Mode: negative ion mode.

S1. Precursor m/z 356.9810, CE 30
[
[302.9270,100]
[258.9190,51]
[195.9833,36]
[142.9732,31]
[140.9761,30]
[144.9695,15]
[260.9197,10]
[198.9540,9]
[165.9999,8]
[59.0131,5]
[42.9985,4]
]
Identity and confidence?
Unknown. RT = 166 s

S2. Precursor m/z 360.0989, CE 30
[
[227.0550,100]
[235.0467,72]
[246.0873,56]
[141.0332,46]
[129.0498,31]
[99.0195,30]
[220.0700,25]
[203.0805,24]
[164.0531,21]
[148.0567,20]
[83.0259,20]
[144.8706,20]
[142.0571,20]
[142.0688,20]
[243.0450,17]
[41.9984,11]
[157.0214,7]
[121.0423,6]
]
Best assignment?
Small ions: 83.0259 C3H3N2O-. Formula candidates: C17H18N3O4S-, score 0.11. RT = 163 s

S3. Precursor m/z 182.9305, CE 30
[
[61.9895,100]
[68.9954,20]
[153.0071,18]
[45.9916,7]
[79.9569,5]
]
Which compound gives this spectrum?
Reads as inorganic or metal-containing ion. RT = 150 s

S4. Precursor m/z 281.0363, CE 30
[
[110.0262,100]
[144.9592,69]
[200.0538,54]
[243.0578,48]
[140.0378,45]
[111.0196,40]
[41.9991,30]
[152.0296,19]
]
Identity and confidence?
Formula candidates: C8H14N2O5PS-, score 0.26. RT = 156 s

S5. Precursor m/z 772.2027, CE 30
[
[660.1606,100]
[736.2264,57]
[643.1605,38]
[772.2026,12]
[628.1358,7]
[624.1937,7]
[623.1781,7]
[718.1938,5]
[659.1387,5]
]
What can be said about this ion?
Losses from the precursor: HCl to 736.2264, C5H7NO3 to 643.1605. RT = 164 s

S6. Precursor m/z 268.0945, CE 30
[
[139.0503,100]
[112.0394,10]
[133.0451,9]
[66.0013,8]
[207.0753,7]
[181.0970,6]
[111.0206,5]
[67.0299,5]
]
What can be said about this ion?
C11H14N3O5-; most likely C11H15N3O5 as [M-H]-. No structure assigned. RT = 149 s.
Assigned peaks: 67.0299: C3H3N2-; 111.0206: C4H3N2O2-; 112.0394: C5H6NO2-; 139.0503: C6H7N2O2-; 181.0970: C9H13N2O2-; 207.0753: C10H11N2O3-

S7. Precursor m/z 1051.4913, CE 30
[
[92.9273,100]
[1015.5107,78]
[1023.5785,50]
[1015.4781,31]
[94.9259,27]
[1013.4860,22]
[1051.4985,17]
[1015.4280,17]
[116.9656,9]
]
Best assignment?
Losses from the precursor: HCl to 1015.5107, 2 H2O to 1015.4781. RT = 151 s

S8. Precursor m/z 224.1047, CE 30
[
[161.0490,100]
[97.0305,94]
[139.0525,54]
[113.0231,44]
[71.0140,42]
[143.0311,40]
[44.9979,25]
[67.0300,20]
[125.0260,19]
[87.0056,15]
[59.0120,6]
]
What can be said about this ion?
Formula candidates: C10H14N3O3-, score 0.51. Top candidate: [M-H]- of C10H15N3O3. If C10H14N3O3-: fragments: 139.0525 C6H7N2O2-, 125.0260 C6H5O3-, 97.0305 C5H5O2-, 71.0140 C3H3O2-, 67.0300 C3H3N2-, 44.9979 CHO2-. The spectrum may be mixed. RT = 149 s

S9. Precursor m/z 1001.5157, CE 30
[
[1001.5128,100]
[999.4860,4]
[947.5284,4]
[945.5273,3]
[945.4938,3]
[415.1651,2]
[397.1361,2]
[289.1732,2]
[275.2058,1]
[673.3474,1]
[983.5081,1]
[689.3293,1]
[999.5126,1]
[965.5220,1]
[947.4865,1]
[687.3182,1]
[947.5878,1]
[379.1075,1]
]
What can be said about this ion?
Losses from the precursor: H2O to 983.5081, 3 H2O to 947.4865. RT = 160 s

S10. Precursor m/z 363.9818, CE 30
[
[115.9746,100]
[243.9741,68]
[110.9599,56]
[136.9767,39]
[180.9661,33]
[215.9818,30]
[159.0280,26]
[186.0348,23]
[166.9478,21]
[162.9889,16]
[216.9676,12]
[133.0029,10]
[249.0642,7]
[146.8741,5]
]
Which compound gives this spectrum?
Reads as inorganic or metal-containing ion. A better scan would help confirm this. RT = 166 s

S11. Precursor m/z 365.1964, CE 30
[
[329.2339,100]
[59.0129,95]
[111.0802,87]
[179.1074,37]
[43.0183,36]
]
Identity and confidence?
Best ion formula, uncertain: C20H29O6-. RT = 149 s.
Chance of each structure for C19H28O4 [M+HCOO]-: 0.12 Monacolin J, CC1C=C2C=CC(C)C(CCC3CC(O)CC(=O)O3)C2C(O)C1; 0.88 other
Assigned peaks: 43.0183: C2H3O-; 59.0129: C2H3O2-; 111.0802: C7H11O-; 179.1074: C11H15O2-

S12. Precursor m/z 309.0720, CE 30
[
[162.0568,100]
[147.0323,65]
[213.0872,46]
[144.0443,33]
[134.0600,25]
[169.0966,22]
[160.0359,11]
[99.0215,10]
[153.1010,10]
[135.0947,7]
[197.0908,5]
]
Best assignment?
Formula candidates: C13H13N2O7-, score 0.76. Top candidate: [M-H]- of C13H14N2O7. If C13H13N2O7-: peaks explained: 162.0568 C9H8NO2-, 144.0443 C9H6NO-, 134.0600 C8H8NO-, 99.0215 C3H3N2O2-. RT = 170 s

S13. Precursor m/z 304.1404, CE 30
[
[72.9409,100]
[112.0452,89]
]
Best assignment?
Composition C13H23N2O4S-; not identified further. What was isolated is the M+1 isotope of that ion. The spectrum may be mixed. RT = 169 s

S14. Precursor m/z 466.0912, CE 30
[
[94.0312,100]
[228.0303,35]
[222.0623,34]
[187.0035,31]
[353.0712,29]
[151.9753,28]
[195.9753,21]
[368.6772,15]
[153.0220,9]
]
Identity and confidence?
Formula candidates: C19H20N3O9S-, score 0.47; C20H21NO10P-, score 0.22. RT = 170 s

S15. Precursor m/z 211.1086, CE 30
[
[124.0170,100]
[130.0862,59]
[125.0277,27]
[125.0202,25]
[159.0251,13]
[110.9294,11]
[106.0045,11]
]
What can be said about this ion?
Formula candidates: C10H15N2O3-, score 0.75. Top candidate: [M-H]- of C10H16N2O3. RT = 153 s

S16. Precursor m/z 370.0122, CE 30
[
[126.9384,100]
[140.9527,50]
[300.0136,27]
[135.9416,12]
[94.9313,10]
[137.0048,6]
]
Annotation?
Reads as inorganic or metal-containing ion. A better scan would help confirm this. RT = 157 s

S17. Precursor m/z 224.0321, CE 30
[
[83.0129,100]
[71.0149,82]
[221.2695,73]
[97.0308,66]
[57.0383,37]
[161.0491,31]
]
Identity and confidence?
Best ion formula, uncertain: C7H11ClNO5-. A better scan would help confirm this. RT = 152 s.
Chance of each structure for C7H11NO5 [M+Cl]-: 0.10 N#CC1(O)CC(O)C(O)C(O)C1O (in silico); 0.90 other
Assigned peaks: 71.0149: C3H3O2-; 83.0129: C4H3O2-; 97.0308: C5H5O2-

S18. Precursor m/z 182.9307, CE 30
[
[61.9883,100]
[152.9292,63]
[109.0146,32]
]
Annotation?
Reads as inorganic or metal-containing ion. A better scan would help confirm this. RT = 160 s

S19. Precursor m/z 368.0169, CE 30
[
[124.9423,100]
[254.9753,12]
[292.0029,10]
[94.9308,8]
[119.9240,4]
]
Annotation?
Reads as inorganic or metal-containing ion. RT = 157 s

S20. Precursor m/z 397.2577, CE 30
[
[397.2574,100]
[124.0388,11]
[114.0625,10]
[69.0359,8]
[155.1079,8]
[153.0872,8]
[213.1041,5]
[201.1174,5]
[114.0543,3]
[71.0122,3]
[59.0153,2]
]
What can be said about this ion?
Small ions: 71.0122 C3H3O2-, 59.0153 C2H3O2-. RT = 152 s

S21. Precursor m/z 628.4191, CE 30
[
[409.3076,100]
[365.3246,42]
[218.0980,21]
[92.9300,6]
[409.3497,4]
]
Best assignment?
Formula candidates: C37H58NO7-, score 0.63. Top candidate: [M-H]- of C37H59NO7. If C37H58NO7-: fragment formulas: 409.3497 C29H45O-, 409.3076 C28H41O2-, 365.3246 C27H41-, 218.0980 C16H12N-. RT = 168 s

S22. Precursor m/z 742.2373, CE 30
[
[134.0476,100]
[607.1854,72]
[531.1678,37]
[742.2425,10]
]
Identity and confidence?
Formula candidates: C29H44NO21-, score 0.32; C36H40NO16-, score 0.16. RT = 157 s

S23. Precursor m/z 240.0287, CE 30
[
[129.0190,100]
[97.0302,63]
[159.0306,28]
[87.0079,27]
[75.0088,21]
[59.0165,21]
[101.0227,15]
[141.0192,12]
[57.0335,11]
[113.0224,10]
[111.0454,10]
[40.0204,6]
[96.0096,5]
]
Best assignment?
Small ions: 87.0079 C3H3O3-, 75.0088 C2H3O3-, 57.0335 C3H5O-, 40.0204 C2H2N-. RT = 148 s

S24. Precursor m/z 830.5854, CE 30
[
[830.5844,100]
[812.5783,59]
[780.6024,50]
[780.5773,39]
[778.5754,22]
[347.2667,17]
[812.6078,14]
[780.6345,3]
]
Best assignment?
Best ion formula, uncertain: C45H83NO10P-. What was isolated is the M+2 isotope of that ion. RT = 162 s

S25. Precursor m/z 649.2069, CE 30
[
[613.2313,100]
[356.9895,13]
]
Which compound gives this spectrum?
Losses from the precursor: HCl to 613.2313. Formula candidates: C32H39Cl2N2O8-, score 0.12. RT = 164 s

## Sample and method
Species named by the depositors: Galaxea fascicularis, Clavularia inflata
Instrument: ABI Sciex 6600 TripleTOF
Run details: time: 72 h; method: HILIC, negative mode; material: whole coral holobiont; treatment: control (27 °C); chromatography: HILIC; ACQUITY UPLC BEH Amide (100 x 2.1mm,1.7um)
Dataset: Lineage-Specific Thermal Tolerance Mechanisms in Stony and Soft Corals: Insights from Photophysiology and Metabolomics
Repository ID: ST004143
